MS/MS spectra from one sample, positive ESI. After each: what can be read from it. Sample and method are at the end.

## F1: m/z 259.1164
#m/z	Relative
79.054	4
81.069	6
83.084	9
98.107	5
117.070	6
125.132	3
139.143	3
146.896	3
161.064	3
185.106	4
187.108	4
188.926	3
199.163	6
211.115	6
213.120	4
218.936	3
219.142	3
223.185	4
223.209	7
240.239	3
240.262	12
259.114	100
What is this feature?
Neutral losses: C6H8O6 to 83.084, C6H12O6 to 79.054. Small ions: 125.132 C9H17+, 117.070 C9H9+, 79.054 C6H7+. Retention time: 3.8 min.

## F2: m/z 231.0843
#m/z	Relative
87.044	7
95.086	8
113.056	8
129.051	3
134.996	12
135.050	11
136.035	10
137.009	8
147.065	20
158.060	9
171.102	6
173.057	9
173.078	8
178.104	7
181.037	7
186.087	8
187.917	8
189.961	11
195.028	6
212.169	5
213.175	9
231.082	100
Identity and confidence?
Small ions: 87.044 C4H7O2+. Retention time: 3.8 min.

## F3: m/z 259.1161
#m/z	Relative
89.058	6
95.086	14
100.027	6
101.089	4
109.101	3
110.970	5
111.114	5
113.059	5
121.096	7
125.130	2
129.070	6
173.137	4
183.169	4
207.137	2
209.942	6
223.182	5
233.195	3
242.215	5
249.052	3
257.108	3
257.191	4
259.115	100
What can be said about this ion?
Small ions: 129.070 C10H9+, 121.096 C4H13N2O2+, 109.101 C8H13+, 95.086 C7H11+. Retention time: 3.7 min.

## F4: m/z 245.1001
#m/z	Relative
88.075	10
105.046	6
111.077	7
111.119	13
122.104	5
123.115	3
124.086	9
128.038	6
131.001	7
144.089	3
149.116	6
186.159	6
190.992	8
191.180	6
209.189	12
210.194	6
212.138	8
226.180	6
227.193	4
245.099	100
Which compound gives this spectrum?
Small ions: 149.116 C7H17O3+, 124.086 C6H10N3+, 88.075 C4H10NO+. Retention time: 3.7 min.

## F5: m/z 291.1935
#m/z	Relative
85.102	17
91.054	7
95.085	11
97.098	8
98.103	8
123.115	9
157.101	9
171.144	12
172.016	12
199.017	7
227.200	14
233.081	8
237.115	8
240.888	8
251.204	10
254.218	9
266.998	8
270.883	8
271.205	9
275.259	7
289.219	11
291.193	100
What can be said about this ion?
Small ions: 157.101 C12H13+, 95.085 C7H11+, 91.054 C7H7+, 85.102 C6H13+. Commonly read as 91.054 (benzyl or tropylium), though other structures fit. Retention time: 3.8 min.

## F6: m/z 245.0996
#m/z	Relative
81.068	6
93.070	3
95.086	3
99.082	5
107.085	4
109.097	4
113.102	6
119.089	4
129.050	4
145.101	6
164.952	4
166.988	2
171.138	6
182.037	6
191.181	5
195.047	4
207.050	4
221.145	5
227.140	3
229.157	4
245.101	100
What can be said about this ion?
Small ions: 145.101 C11H13+, 107.085 C8H11+, 95.086 C7H11+, 93.070 C7H9+. Retention time: 3.7 min.

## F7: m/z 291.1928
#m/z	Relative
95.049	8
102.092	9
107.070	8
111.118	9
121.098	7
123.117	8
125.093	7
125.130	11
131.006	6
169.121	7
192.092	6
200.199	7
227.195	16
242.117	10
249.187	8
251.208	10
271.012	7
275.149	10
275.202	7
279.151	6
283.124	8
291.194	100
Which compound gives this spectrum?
Small ions: 123.117 C9H15+, 111.118 C8H15+, 107.070 C4H11O3+. Retention time: 3.7 min.

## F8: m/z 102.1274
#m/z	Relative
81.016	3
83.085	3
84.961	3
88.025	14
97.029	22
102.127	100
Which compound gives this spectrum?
Ion formula probably C6H16N+. Retention time: 3.8 min.

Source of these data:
MS platform: maXis
Sample: run type: blank
Title: AMG 500 09202016
